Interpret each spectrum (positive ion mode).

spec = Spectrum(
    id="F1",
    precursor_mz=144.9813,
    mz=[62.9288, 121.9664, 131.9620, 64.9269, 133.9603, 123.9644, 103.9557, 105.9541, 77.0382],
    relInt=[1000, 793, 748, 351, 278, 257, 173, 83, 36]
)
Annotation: Likely inorganic or metal-containing ion. It comes off at 26.8 min.

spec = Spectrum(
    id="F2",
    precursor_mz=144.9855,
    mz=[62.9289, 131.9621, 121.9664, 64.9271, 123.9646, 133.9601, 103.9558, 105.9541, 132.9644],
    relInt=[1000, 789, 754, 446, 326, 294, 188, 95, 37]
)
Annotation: Likely inorganic or metal-containing ion. It comes off at 24.3 min.

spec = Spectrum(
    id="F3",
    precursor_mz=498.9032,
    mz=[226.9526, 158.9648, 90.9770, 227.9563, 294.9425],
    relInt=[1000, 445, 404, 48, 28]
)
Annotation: Reads as salt cluster ion (C7H3O10F6Na6+). It comes off at 27.4 min.

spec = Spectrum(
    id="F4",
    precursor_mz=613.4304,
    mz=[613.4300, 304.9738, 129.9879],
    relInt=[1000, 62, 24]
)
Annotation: Ion formula probably C32H62NaO9+. A better scan would help confirm this. It comes off at 25.8 min.

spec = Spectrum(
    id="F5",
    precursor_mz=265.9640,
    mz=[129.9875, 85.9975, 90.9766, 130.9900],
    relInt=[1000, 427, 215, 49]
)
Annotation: Likely inorganic or metal-containing ion. It comes off at 24.3 min.

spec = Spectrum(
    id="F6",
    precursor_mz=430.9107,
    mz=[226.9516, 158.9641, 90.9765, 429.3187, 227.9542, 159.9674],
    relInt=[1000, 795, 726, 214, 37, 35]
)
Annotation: Likely inorganic or metal-containing ion. It comes off at 22.1 min.

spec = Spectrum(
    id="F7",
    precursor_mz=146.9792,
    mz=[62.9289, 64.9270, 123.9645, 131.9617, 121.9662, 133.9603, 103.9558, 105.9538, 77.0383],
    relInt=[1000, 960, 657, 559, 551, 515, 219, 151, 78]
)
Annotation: Likely inorganic or metal-containing ion. It comes off at 26.8 min.

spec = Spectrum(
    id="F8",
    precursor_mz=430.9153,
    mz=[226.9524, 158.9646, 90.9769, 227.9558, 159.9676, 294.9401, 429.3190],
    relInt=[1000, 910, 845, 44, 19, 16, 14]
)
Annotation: Likely inorganic or metal-containing ion. It comes off at 27.4 min.

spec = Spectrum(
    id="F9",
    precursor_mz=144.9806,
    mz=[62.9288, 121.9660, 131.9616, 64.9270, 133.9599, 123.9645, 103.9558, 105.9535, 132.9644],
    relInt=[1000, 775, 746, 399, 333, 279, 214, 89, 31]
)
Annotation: Likely inorganic or metal-containing ion. It comes off at 25.4 min.

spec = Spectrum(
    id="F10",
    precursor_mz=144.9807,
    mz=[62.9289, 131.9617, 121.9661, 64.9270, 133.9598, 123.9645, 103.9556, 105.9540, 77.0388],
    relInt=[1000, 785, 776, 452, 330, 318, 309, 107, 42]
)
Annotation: Likely inorganic or metal-containing ion. It comes off at 24.8 min.

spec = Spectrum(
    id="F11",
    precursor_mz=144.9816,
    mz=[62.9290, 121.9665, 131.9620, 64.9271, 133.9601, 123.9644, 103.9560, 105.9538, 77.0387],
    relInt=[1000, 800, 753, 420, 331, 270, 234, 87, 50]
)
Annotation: Likely inorganic or metal-containing ion. It comes off at 23.1 min.

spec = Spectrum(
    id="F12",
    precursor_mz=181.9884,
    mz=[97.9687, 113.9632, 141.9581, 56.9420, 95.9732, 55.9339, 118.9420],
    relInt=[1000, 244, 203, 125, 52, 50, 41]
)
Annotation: Likely inorganic or metal-containing ion. It comes off at 27.9 min.

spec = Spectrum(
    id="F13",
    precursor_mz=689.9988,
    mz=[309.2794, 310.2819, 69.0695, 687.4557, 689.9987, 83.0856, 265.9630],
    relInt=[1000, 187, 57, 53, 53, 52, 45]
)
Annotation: Fragments with one fitting formula: 83.0856 C6H11+, 69.0695 C5H9+. Formula: undetermined. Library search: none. It comes off at 26.2 min.

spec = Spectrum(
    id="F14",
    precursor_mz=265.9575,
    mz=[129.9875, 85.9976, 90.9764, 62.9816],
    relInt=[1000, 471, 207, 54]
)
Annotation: Likely inorganic or metal-containing ion. It comes off at 27.2 min.

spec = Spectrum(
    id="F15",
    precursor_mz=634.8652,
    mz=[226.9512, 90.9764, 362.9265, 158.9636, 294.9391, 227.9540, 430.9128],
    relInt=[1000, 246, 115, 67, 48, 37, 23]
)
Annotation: Likely inorganic or metal-containing ion. It comes off at 22.0 min.

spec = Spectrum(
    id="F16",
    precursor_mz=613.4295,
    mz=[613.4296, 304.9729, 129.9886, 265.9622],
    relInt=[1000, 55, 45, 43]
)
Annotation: Ion formula probably C32H62NaO9+. A better scan would help confirm this. It comes off at 25.8 min.

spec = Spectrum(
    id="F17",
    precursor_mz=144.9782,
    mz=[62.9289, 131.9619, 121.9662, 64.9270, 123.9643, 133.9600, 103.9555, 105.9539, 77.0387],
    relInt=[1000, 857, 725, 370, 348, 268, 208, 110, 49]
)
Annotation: Likely inorganic or metal-containing ion. It comes off at 26.7 min.

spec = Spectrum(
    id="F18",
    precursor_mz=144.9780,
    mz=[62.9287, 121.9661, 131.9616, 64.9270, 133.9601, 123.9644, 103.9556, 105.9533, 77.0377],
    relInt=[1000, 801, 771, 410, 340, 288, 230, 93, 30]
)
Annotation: Likely inorganic or metal-containing ion. It comes off at 24.7 min.

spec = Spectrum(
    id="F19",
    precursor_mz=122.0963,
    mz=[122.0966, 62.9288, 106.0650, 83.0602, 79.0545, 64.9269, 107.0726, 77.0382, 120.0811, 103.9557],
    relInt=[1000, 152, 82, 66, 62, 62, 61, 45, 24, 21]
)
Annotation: Likely formula C8H11N ([M+H]+, ion C8H12N+). It comes off at 25.3 min.

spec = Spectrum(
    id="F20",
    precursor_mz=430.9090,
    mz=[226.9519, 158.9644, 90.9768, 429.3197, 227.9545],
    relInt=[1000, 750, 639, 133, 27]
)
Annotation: Likely inorganic or metal-containing ion. It comes off at 22.9 min.

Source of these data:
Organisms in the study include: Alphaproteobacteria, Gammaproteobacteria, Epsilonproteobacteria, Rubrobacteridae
Acquired on: maXis
Sample metadata: material: bacterial cells; method: C18 reversed phase, positive ESI, maXis QToF; extract: acetone extract of biomass
Project: A metabolomics toolbox to assess and compare the metabolic potential of unexplored recalcitrant bacteria
